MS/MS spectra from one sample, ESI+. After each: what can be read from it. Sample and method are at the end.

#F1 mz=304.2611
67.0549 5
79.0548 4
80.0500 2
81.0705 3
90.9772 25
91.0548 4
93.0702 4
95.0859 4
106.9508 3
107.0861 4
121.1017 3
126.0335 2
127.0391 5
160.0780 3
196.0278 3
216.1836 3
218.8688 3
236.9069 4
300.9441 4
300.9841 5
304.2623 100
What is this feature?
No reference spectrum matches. Formula: undetermined. Fragments with one fitting formula: 95.0859 C7H11+, 93.0702 C7H9+, 91.0548 C7H7+, 81.0705 C6H9+, 80.0500 C5H6N+, 79.0548 C6H7+, 67.0549 C5H7+. RT = 493 s Energy setting: 40.

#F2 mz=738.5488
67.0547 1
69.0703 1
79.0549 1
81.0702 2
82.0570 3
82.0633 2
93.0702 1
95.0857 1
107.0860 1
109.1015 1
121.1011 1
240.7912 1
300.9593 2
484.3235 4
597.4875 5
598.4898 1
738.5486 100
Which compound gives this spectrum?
Tentatively the lipid HexCer 34:1;O3 (C40H77NO9, [M+Na]+). RT = 493 s Energy setting: 40.
Annotated peaks: 67.0547 C5H7+; 69.0703 C5H9+; 79.0549 C6H7+; 81.0702 C6H9+; 82.0633 C3H9NNa+; 93.0702 C7H9+; 95.0857 C7H11+; 107.0860 C8H11+; 109.1015 C8H13+; 121.1011 C9H13+; 484.3235 C24H47NNaO7+; 738.5486 C40H77NNaO9+ precursor

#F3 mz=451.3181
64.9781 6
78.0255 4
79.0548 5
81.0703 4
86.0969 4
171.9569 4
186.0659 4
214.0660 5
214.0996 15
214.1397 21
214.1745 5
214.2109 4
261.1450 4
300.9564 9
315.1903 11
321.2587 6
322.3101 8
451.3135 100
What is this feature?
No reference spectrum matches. Formula: undetermined. Fragments with one fitting formula: 86.0969 C5H12N+, 81.0703 C6H9+, 79.0548 C6H7+. RT = 493 s Energy setting: 40.

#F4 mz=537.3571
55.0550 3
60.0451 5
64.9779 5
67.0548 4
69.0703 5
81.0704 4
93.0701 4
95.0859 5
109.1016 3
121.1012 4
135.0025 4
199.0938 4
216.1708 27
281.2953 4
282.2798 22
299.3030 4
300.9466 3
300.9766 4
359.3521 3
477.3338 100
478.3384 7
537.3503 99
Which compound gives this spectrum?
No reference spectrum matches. Formula: undetermined. Fragments with one fitting formula: 69.0703 C5H9+, 60.0451 C2H6NO+. RT = 495 s Energy setting: 40.

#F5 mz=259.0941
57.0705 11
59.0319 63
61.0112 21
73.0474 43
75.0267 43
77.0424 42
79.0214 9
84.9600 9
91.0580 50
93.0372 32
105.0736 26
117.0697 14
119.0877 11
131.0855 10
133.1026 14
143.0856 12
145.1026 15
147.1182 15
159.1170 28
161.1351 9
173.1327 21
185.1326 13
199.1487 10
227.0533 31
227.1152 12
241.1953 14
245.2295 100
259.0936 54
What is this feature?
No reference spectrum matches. Formula: undetermined. Fragments with one fitting formula: 159.1170 C12H15+, 143.0856 C11H11+, 131.0855 C10H11+, 117.0697 C9H9+, 57.0705 C4H9+. The spectrum may be mixed. RT = 495 s Energy setting: 40.

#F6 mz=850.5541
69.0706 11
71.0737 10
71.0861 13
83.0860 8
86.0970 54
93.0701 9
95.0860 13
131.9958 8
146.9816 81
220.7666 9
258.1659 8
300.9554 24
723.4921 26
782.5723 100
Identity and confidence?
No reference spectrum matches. Formula: undetermined. Fragments with one fitting formula: 95.0860 C7H11+, 93.0701 C7H9+, 86.0970 C5H12N+, 83.0860 C6H11+, 71.0861 C5H11+, 69.0706 C5H9+. RT = 494 s Energy setting: 40.

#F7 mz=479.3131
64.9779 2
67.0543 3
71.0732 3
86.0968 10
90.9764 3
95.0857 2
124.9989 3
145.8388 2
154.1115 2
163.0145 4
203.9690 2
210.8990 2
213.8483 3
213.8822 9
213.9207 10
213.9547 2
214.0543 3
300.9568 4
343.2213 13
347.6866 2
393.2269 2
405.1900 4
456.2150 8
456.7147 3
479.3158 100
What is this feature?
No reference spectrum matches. Formula: undetermined. Fragments with one fitting formula: 95.0857 C7H11+, 86.0968 C5H12N+, 67.0543 C5H7+. RT = 492 s Energy setting: 40.

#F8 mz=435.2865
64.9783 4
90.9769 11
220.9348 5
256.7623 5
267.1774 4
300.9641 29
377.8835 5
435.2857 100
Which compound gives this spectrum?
Tentative composition C27H40NaO3+. This ion alone may not settle the call. RT = 493 s Energy setting: 40.

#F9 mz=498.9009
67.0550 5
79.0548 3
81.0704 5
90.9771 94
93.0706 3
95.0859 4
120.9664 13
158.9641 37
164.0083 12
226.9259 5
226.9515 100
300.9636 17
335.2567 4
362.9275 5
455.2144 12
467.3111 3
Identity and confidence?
Reads as salt cluster ion (C7H3O10F6Na6+). The spectrum may be mixed. RT = 493 s Energy setting: 40.

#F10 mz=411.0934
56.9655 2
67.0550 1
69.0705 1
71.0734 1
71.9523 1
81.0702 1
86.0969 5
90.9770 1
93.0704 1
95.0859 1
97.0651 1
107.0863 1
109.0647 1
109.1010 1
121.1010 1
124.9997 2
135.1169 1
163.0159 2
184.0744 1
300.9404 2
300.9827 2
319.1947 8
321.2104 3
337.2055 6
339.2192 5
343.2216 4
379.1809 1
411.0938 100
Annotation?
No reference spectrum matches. Formula: undetermined. Fragments with one fitting formula: 135.1169 C10H15+, 121.1010 C9H13+, 109.1010 C8H13+, 107.0863 C8H11+, 97.0651 C6H9O+, 95.0859 C7H11+, 93.0704 C7H9+, 86.0969 C5H12N+, 81.0702 C6H9+, 69.0705 C5H9+, 67.0550 C5H7+. RT = 494 s Energy setting: 40.

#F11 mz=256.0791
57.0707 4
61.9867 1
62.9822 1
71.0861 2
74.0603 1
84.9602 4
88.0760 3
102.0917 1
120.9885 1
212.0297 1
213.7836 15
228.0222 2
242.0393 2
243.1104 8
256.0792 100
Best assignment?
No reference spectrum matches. Formula: undetermined. Fragments with one fitting formula: 102.0917 C5H12NO+, 88.0760 C4H10NO+, 74.0603 C3H8NO+, 71.0861 C5H11+, 57.0707 C4H9+. RT = 493 s Energy setting: 40.

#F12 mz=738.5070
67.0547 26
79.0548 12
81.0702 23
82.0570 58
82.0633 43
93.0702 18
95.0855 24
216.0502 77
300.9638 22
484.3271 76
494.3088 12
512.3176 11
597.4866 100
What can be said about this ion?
Ion formula C41H73NO8P+; adduct and structure open. The spectrum may be mixed. RT = 493 s Energy setting: 40.

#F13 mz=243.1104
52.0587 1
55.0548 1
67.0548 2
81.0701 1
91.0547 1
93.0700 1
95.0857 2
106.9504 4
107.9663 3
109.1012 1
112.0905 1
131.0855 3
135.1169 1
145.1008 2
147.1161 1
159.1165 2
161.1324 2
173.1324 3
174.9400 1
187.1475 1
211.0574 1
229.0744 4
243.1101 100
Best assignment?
Ion formula C12H16N2NaO2+; adduct and structure open. This ion alone may not settle the call. RT = 493 s Energy setting: 40.

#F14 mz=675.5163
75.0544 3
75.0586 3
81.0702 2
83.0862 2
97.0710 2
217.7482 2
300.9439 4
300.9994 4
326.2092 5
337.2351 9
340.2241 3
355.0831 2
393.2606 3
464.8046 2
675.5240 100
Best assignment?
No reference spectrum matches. Formula: undetermined. Fragments with one fitting formula: 83.0862 C6H11+, 81.0702 C6H9+. RT = 493 s Energy setting: 40.

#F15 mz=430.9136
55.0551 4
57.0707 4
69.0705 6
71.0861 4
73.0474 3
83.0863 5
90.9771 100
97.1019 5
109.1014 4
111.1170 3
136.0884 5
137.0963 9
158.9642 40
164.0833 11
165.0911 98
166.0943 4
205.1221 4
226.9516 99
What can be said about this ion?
Reads as salt cluster ion (C6O6F9Na4+). The spectrum may be mixed. RT = 493 s Energy setting: 40.

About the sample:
Species: Triticum aestivum
Mass spectrometer: Thermo Q Exactive HF-X Orbitrap
Material: grain
Strain: Zhengmai 7698
Method: positive polarity, C18
Extract: 80% methanol
Run details: cultivar: ZM7698; sample source: wheat grains
Project: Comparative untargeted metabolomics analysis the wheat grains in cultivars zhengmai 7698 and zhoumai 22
